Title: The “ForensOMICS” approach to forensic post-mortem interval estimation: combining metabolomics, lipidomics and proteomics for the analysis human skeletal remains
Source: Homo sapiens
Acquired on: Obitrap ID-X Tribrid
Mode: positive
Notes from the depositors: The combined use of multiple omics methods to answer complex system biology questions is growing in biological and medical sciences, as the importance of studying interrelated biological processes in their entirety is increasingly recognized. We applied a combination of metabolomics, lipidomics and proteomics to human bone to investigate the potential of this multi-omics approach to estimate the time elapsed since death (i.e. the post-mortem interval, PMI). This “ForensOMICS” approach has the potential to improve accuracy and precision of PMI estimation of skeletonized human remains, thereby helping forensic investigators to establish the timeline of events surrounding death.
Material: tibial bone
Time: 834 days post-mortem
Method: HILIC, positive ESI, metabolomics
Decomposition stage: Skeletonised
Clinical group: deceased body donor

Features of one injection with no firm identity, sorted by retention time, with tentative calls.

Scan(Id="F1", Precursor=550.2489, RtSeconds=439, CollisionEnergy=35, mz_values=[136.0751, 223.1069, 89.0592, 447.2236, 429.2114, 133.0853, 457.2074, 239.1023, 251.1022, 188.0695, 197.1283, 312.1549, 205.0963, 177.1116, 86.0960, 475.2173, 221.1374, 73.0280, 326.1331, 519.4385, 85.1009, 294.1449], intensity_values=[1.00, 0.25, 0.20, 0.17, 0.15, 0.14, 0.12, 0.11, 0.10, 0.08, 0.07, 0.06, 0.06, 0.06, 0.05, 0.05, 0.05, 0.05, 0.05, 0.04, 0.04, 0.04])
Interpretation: Likely formula C25H35N5O9 ([M+H]+, ion C25H36N5O9+). Likely class: Polypeptides. (p = 0.90).
Peak assignments: 475.2173 C23H31N4O7+ loss of C2H5NO2; 457.2074 C23H29N4O6+ loss of C2H7NO3; 429.2114 C22H29N4O5+; 326.1331 C14H20N3O6+; 251.1022 C12H15N2O4+; 239.1023 C11H15N2O4+; 223.1069 C11H15N2O3+; 221.1374 C10H21O5+; 205.0963 C11H13N2O2+; 197.1283 C10H17N2O2+; 188.0695 C11H10NO2+; 177.1116 C8H17O4+; 136.0751 C8H10NO+; 133.0853 C6H13O3+; 89.0592 C4H9O2+; 86.0960 C5H12N+; 85.1009 C6H13+; 73.0280 C3H5O2+

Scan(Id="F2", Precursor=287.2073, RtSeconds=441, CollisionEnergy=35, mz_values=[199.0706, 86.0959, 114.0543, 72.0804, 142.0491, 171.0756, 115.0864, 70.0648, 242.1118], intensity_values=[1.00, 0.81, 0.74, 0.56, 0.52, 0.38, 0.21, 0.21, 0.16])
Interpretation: Best ion formula, uncertain: C13H27N4O3+. This spectrum alone may not be enough to confirm it. (p = 0.58) The spectrum may be mixed.
Peak assignments: 171.0756 C7H11N2O3+; 142.0491 C6H8NO3+; 115.0864 C5H11N2O+; 114.0543 C5H8NO2+; 86.0959 C5H12N+; 72.0804 C4H10N+; 70.0648 C4H8N+

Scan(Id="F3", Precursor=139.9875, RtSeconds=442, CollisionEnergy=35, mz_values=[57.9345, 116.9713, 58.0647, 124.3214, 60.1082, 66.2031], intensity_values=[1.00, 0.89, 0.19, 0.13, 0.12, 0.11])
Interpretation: Reads as inorganic or metal-containing ion. (p = 0.80)

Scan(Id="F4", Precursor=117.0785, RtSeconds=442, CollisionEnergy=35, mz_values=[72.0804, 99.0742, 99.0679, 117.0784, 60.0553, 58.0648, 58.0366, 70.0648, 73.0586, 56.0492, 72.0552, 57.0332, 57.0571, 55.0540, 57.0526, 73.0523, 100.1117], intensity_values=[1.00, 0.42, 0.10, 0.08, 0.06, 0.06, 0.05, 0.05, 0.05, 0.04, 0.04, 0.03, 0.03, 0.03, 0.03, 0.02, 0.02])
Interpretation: Not annotated. The spectrum may be mixed.

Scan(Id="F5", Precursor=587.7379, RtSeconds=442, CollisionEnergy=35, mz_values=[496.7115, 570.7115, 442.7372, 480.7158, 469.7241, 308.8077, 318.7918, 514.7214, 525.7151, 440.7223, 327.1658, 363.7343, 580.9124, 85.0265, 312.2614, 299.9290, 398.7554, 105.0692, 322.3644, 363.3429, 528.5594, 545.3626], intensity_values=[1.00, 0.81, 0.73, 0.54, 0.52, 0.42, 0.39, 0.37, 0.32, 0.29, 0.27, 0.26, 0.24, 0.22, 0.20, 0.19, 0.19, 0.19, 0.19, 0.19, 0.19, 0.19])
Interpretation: Reads as inorganic or metal-containing ion. (p = 0.80)

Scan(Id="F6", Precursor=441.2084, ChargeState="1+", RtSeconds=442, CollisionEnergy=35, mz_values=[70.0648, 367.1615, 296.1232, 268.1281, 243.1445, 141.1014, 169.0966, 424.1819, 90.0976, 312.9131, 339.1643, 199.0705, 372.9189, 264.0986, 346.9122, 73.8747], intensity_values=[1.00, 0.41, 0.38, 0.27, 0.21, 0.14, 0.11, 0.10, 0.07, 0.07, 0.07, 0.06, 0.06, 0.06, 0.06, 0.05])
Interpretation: Tentative formulas, best first: C16H34N4O8P+, score 0.13.

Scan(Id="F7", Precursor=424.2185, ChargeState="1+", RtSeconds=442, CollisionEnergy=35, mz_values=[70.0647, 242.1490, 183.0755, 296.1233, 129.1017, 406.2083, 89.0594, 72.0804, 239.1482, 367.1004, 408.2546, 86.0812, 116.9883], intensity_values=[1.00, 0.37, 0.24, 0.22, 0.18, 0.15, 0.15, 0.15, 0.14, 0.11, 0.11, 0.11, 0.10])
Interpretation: Mass differences fit H2O to 406.2083.

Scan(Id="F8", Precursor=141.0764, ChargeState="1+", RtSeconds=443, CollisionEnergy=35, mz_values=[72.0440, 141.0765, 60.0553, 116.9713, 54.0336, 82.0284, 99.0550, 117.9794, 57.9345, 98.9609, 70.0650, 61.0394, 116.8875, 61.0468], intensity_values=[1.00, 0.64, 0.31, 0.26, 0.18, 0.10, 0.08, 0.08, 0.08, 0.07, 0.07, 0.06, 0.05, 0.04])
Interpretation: Best ion formula, uncertain: C5H9N4O+. (p = 0.68).
Peak assignments: 141.0765 C5H9N4O+ precursor; 99.0550 C4H7N2O+ loss of CH2N2; 82.0284 C4H4NO+ loss of CH5N3; 72.0440 C3H6NO+ loss of C2H3N3; 70.0650 C4H8N+ loss of CHN3O; 54.0336 C3H4N+ loss of C2H5N3O

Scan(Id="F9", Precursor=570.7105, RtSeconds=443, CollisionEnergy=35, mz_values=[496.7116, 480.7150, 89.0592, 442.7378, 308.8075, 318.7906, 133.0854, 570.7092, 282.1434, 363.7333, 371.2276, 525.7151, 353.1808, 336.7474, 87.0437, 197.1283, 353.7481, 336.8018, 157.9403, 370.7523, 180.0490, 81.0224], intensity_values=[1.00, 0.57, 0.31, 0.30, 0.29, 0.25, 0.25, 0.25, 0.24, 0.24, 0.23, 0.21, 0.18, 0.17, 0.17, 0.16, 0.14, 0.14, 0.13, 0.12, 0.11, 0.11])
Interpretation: Reads as inorganic or metal-containing ion. (p = 0.80)

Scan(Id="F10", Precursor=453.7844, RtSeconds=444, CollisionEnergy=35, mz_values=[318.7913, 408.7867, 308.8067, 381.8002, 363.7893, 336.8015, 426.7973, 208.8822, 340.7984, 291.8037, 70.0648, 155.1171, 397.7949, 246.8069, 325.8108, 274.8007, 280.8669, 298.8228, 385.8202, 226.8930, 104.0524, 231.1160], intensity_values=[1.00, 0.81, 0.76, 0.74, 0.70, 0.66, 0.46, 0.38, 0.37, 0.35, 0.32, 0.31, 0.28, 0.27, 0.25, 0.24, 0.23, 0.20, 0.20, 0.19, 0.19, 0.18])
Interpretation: Reads as inorganic or metal-containing ion. (p = 0.80)

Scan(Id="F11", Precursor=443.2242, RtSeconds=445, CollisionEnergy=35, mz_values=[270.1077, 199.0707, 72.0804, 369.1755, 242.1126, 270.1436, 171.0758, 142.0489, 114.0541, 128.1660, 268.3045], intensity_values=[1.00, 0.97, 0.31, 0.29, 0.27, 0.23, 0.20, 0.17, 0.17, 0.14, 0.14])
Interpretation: Unassigned.

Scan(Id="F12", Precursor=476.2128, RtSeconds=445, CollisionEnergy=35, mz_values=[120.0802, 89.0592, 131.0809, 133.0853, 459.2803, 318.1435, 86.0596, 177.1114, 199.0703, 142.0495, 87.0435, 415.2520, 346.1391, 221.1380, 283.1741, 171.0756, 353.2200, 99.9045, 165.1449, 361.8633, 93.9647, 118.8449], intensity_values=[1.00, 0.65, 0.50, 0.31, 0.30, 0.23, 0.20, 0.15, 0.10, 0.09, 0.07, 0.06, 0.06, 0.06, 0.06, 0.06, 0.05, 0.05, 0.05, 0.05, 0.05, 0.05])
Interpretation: Best ion formula, uncertain: C22H30N5O7+. (p = 0.70) The spectrum may be mixed.
Peak assignments: 318.1435 C16H20N3O4+; 199.0703 C8H11N2O4+; 177.1114 C8H17O4+; 171.0756 C7H11N2O3+; 142.0495 C6H8NO3+; 133.0853 C6H13O3+; 131.0809 C5H11N2O2+; 120.0802 C8H10N+; 89.0592 C4H9O2+; 87.0435 C4H7O2+; 86.0596 C4H8NO+

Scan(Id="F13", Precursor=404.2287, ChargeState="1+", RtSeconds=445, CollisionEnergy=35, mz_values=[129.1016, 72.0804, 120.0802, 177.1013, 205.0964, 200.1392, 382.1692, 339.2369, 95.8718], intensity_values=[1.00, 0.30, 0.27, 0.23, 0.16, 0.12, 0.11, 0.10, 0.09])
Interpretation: No annotation.

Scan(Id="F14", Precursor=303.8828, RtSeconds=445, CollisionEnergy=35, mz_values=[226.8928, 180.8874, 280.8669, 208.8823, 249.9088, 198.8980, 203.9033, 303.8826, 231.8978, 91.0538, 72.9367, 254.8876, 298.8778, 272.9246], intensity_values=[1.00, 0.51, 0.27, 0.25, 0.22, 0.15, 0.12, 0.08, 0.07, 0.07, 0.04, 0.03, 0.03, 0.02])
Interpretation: Reads as inorganic or metal-containing ion. (p = 0.80)

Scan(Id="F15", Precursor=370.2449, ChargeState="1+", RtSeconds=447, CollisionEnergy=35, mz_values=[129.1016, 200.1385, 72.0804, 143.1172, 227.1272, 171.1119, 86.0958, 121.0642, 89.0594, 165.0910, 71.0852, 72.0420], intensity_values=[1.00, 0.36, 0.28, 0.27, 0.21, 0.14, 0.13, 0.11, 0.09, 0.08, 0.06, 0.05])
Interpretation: Unassigned.
